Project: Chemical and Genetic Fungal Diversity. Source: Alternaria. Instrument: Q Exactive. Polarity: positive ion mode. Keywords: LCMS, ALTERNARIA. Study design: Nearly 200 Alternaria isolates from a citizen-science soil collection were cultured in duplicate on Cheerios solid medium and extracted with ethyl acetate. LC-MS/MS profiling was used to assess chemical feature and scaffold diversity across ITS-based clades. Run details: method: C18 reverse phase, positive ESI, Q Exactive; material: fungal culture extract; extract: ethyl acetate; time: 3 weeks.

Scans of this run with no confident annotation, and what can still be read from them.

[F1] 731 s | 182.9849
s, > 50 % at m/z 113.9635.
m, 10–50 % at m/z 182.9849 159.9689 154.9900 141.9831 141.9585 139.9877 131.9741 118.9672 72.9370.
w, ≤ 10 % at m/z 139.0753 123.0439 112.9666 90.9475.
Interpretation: Likely inorganic or metal-containing ion. (p = 0.80)

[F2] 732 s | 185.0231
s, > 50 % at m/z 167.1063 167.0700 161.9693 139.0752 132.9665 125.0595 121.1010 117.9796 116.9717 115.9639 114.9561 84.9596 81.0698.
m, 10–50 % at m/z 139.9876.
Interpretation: Likely inorganic or metal-containing ion. This scan alone may not settle the call. (p = 0.78)

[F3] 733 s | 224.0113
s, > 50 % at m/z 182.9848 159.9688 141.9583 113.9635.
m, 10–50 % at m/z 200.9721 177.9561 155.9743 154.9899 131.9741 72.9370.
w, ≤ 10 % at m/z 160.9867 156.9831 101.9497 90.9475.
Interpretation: Likely inorganic or metal-containing ion. (p = 0.80)

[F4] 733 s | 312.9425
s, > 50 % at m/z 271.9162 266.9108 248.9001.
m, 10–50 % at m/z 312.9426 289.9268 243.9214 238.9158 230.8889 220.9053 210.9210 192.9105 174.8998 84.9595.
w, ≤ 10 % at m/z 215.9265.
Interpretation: Likely inorganic or metal-containing ion. (p = 0.80)

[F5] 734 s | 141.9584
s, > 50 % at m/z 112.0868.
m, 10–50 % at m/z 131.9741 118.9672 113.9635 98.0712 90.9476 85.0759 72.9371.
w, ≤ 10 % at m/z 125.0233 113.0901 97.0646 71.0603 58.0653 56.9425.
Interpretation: Likely iron adduct ion: FeC3H4NO2+. (p = 0.95)

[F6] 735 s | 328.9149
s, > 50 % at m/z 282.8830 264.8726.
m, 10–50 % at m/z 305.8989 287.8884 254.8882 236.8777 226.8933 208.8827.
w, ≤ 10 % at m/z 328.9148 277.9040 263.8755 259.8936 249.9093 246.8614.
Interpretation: Likely inorganic or metal-containing ion. (p = 0.80)

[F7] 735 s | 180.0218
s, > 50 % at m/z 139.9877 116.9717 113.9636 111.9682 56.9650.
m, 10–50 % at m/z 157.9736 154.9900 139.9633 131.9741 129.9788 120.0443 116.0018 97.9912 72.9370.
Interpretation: Likely inorganic or metal-containing ion. (p = 0.80)

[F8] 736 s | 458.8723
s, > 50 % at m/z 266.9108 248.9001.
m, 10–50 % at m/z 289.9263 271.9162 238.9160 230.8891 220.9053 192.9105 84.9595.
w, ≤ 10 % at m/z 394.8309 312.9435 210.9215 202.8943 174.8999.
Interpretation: Likely inorganic or metal-containing ion. (p = 0.80)
